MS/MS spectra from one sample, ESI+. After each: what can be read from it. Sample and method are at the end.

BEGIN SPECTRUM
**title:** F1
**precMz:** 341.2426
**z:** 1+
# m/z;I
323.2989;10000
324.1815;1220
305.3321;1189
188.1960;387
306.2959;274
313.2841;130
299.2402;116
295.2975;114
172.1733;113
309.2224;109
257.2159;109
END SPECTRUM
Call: Composition C18H33N2O4+; not identified further. A better scan would help confirm this. Some main peaks are unassigned, so the spectrum may be mixed. Observed at 138 s.

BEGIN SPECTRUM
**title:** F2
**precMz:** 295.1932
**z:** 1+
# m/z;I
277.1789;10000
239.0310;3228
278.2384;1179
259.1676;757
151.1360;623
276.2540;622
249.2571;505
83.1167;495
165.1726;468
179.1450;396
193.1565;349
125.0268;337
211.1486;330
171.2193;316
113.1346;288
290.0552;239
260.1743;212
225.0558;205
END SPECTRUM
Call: Ion formula probably C14H31O4S+. Observed at 551 s.

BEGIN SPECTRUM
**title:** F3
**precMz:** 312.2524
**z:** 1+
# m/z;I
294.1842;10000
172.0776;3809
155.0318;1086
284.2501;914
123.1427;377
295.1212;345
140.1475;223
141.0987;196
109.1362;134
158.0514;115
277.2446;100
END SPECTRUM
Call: Composition C18H34NO3+; not identified further. A better scan would help confirm this. Some main peaks are unassigned, so the spectrum may be mixed. Observed at 449 s.

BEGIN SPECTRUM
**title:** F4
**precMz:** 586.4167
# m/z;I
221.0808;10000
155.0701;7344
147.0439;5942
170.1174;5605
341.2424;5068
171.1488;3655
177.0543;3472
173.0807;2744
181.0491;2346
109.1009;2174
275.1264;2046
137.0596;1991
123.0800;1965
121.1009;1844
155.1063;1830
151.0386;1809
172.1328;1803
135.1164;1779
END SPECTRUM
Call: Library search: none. No confident formula. Low-mass fragments fit 172.1328 C9H18NO2+, 171.1488 C9H19N2O+, 170.1174 C9H16NO2+, 155.1063 C9H15O2+, 155.0701 C8H11O3+, 137.0596 C8H9O2+, 135.1164 C10H15+, 123.0800 C8H11O+, 121.1009 C9H13+, 109.1009 C8H13+. Observed at 138 s.

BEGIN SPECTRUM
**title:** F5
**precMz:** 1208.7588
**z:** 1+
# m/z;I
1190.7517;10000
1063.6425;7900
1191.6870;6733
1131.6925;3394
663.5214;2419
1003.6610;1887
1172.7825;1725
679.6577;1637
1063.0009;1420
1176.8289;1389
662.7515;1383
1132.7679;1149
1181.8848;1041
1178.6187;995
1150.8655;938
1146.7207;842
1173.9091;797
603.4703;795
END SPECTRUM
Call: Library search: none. No confident formula. Mass differences fit H2O to 1190.7517, HCl to 1172.7825. Observed at 452 s.

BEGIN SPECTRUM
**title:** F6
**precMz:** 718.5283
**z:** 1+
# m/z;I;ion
133.0856;10000;C6H13O3+
177.1116;4800;C8H17O4+
117.0906;3408;C6H13O2+
229.2154;1785;C14H29O2+
141.1634;1459;C10H21+
131.1062;1080;C7H15O2+
185.1895;1061;C12H25O+
184.0729;1038;C9H12O4+•
273.2418;871;C16H33O3+
131.0699;779;C6H11O3+
135.1013;678;C6H15O3+
99.1164;676;C7H15+
129.0903;621;C7H13O2+
97.1006;572;C7H13+
718.5211;499;C35H76NO13+ (precursor)
221.1381;429;C10H21O5+
161.1167;395;
239.1480;394;
END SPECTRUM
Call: [M+NH4]+ of C35H72O13; a weak lead is CCCCCCCCCCCOCCOCCOCCOCCOCCOCCOCCOCCOCCOCCOCCOCCO or something close to it. Likely class: Organooxygen compounds. Observed at 365 s.

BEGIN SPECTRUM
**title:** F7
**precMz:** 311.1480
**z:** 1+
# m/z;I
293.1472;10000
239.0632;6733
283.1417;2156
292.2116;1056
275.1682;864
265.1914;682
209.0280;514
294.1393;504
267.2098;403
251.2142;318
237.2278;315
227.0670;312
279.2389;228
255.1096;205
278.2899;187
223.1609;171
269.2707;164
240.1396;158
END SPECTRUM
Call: Ion formula probably C16H23O6+. A better scan would help confirm this. Some main peaks are unassigned, so the spectrum may be mixed. Observed at 307 s.

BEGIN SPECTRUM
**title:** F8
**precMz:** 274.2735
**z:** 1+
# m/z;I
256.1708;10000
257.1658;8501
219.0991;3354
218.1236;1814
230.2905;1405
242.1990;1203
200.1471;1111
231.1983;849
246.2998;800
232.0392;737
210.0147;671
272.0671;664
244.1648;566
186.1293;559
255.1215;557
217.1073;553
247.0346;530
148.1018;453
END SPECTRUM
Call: Ion formula probably C16H36NO2+. Some main peaks are unassigned, so the spectrum may be mixed. Observed at 399 s.

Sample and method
Source given for the study: soil microbial community
MS platform: LTQ Orbitrap Velos Pro
Study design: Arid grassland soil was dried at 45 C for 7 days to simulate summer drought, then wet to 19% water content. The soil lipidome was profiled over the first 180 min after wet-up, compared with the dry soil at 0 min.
This injection: treatment: rewetting with water to 19% gravimetric water; material: arid grassland soil; method: LC-MS/MS positive mode, reversed-phase lipidomics; time: 10 min after wet-up
Title: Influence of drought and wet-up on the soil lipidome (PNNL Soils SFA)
Tags: soil lipidomics, drought, wet-up
Accession: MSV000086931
